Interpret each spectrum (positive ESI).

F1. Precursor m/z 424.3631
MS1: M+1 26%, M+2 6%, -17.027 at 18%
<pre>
59.0610[13]
68.0615[16]
89.0602[100]
133.0856[41]
135.9678[17]
237.9325[17]
239.1492[17] C10H23O6+
</pre>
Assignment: [M+NH4]+ of C22H46O6; a weak lead is Laureth-5, CCCCCCCCCCCCOCCOCCOCCOCCOCCO or something close to it. Likely class: Organooxygen compounds. (p = 0.67). Elutes at 1.7 min. Collision energy 30.
Ranked candidates for C22H46O6 [M+NH4]+: 67% Laureth-5, CCCCCCCCCCCCOCCOCCOCCOCCOCCO; 6% CCCCCCCCCCC(C)OCCOCCOCCOCCOCCO; 27% not listed

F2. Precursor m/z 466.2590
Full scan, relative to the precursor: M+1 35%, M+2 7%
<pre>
59.0611[18]
75.0933[14]
83.9972[15]
108.9030[14]
135.0807[44] C9H11O+
191.1066[100] C12H15O2+
209.1173[47] C12H17O3+
400.9050[20]
</pre>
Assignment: Best ion formula, uncertain: C28H36NO5+. (p = 0.54). Elutes at 1.9 min. Collision energy 30.

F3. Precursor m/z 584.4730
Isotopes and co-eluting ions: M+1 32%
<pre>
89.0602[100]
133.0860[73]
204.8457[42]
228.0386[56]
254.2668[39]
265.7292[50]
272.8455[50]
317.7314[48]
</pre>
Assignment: C30H66NO9+; most likely C30H62O9 as [M+NH4]+. No structure assigned. Much of the strong signal is not assigned to this ion. Elutes at 2.0 min. Collision energy 30.

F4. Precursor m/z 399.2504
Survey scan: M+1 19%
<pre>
55.0552[59] C4H7+
57.0708[96] C4H9+
59.0612[55]
83.0862[45] C6H11+
85.0288[55] C4H5O2+
92.1027[53]
101.0966[92] C6H13O+
199.0726[100]
205.0460[45]
</pre>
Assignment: [M+H]+ of C18H39O7P, probably Tri(butoxyethyl)phosphate, CCCCOCCOP(=O)(OCCOCCCC)OCCOCCCC. Likely class: Organic phosphoric acids and derivatives. (p = 0.89). Elutes at 1.4 min. Collision energy 30.
Ranked candidates for C18H39O7P [M+H]+: 89% Tri(butoxyethyl)phosphate, CCCCOCCOP(=O)(OCCOCCCC)OCCOCCCC; 11% not listed

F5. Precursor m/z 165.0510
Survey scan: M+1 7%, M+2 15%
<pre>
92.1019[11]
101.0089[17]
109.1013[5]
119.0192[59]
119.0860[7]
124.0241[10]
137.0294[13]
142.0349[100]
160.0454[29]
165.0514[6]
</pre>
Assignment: Reads as magnesium adduct ion (MgC6H9N2O2+). (p = 0.94). Elutes at 1.6 min. Collision energy 30.

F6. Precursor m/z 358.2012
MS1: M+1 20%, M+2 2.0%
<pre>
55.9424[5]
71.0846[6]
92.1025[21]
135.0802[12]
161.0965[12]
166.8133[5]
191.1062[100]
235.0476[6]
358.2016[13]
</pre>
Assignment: The ion is C21H28NO4+. This ion alone may not settle the call. Elutes at 1.7 min. Collision energy 30.

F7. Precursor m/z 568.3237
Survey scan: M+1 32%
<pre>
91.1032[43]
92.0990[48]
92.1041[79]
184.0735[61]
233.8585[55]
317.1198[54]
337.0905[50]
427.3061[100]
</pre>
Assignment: Best ion formula, uncertain: C26H51NO10P+. Much of the strong signal is not assigned to this ion. Elutes at 1.5 min. Collision energy 30.

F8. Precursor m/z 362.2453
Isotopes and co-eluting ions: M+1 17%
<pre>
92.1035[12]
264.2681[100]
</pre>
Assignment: Best ion formula, uncertain: C18H37NO4P+. A better scan would help confirm this. Elutes at 1.6 min. Collision energy 30.

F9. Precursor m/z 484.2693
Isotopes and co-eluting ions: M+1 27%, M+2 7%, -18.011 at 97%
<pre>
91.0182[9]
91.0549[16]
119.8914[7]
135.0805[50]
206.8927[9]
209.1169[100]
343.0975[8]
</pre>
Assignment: C28H38NO6+; most likely C28H34O6 as [M+NH4]+. No structure assigned. Elutes at 1.5 min. Collision energy 30.

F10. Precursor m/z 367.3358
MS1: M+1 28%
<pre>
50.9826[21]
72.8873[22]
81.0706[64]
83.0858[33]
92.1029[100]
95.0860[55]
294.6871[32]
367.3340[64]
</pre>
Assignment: No annotation. Elutes at 1.8 min. Collision energy 30.

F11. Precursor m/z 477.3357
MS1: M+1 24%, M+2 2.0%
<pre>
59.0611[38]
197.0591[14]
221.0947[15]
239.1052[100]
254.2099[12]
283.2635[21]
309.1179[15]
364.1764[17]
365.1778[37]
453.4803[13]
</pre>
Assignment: Best ion formula, uncertain: C24H49N2O5S+. Elutes at 1.8 min. Collision energy 30.

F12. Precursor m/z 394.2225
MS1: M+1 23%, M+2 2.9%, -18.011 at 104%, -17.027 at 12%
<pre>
89.0603[7]
133.0859[6]
135.0805[29] C9H11O+
209.1170[100] C12H17O3+
</pre>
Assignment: [M+NH4]+ of C21H28O6, probably Bisphenol A bis(2,3-dihydroxypropyl) ether, CC(C)(c1ccc(OCC(O)CO)cc1)c1ccc(OCC(O)CO)cc1. (p = 0.83). Elutes at 1.9 min. Collision energy 30.
Ranked candidates for C21H28O6 [M+NH4]+: 83% Bisphenol A bis(2,3-dihydroxypropyl) ether, CC(C)(c1ccc(OCC(O)CO)cc1)c1ccc(OCC(O)CO)cc1; 17% not listed

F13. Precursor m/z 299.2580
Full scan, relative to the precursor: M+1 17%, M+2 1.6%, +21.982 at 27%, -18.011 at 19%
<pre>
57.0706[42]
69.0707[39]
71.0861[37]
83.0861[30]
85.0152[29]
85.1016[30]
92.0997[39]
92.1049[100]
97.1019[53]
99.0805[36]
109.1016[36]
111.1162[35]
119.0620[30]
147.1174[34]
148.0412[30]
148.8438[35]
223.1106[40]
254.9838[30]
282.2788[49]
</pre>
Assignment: The ion is C18H35O3+. Elutes at 1.4 min. Collision energy 30.

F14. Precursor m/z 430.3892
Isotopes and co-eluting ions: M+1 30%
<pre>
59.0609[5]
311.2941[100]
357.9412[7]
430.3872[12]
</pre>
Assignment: Best ion formula, uncertain: C25H52NO4+. A better scan would help confirm this. Elutes at 2.0 min. Collision energy 30.

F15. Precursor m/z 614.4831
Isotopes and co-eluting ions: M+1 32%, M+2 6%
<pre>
66.9137[32]
89.0604[100] C4H9O2+
133.0861[79] C6H13O3+
194.9745[32]
</pre>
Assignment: [M+NH4]+ of C31H64O10; a weak lead is CCCCCCCCCCCCCOCCOCCOCCOCCOCCOCCOCCOCCOCCO or something close to it. (p = 0.51). Elutes at 1.8 min. Collision energy 30.
Ranked candidates for C31H64O10 [M+NH4]+: 37% CCCCCCCCCCCCCOCCOCCOCCOCCOCCOCCOCCOCCOCCO; 63% not listed

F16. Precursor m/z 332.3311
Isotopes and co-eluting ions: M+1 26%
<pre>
58.0659[8] C3H8N+
88.0666[3]
91.0548[20] C7H7+
92.1016[6]
119.0857[66] C9H11+
212.2364[8]
240.2681[19]
326.0471[4]
332.3306[100] C23H42N+ (precursor)
</pre>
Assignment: Best ion formula, uncertain: C23H42N+. (p = 0.79). Elutes at 1.5 min. Collision energy 30.
Ranked candidates for C23H42N [M]+: 27% dodecyl-[(4-ethylphenyl)methyl]-dimethylazanium, CCCCCCCCCCCC[N+](C)(C)Cc1ccc(CC)cc1; 8% Benzyl-dimethyl-tetradecylammonium, CCCCCCCCCCCCCC[N+](C)(C)Cc1ccccc1; 6% dodecyl-dimethyl-(1-phenylpropan-2-yl)azanium, CCCCCCCCCCCC[N+](C)(C)C(C)Cc1ccccc1; 59% not listed

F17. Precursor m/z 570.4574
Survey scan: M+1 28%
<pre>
52.0761[17]
89.0600[100] C4H9O2+
132.1380[18]
133.0859[64] C6H13O3+
234.8483[17]
266.2281[17]
366.1761[18]
394.3584[18]
483.2513[22]
491.3214[19]
</pre>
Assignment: Best ion formula, uncertain: C29H64NO9+. (p = 0.62). Elutes at 1.7 min. Collision energy 30.
Ranked candidates for C29H60O9 [M+NH4]+: 12% CCCCCCCCCCCCCOCCOCCOCCOCCOCCOCCOCCOCCO; 3% CC(C)CCCCCCCCCCOCCOCCOCCOCCOCCOCCOCCOCCO; 85% not listed

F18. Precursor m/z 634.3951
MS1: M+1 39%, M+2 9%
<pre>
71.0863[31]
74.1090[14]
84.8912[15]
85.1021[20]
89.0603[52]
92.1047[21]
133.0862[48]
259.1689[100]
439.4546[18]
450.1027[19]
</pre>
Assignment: No confident match or formula. Elutes at 1.5 min. Collision energy 30.

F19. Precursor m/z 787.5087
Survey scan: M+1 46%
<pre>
59.0613[100] C2H7N2+
92.0995[13]
92.1048[27]
132.0822[8] C9H10N+
225.2838[10]
344.1525[11] C22H20N2O2+•
349.8129[9]
424.8928[11]
439.0507[10]
</pre>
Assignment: Best ion formula, uncertain: C44H71N2O10+. This ion alone may not settle the call. (p = 0.83). Elutes at 2.0 min. Collision energy 30.

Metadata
Sample origin: Homo sapiens
Acquired on: Thermo Q Exactive Orbitrap
Material: cultured CD34+-derived reticulocytes
Method: lipidomics, positive mode
Extract: MeOH:MeCN:H2O (5:3:2)
Study: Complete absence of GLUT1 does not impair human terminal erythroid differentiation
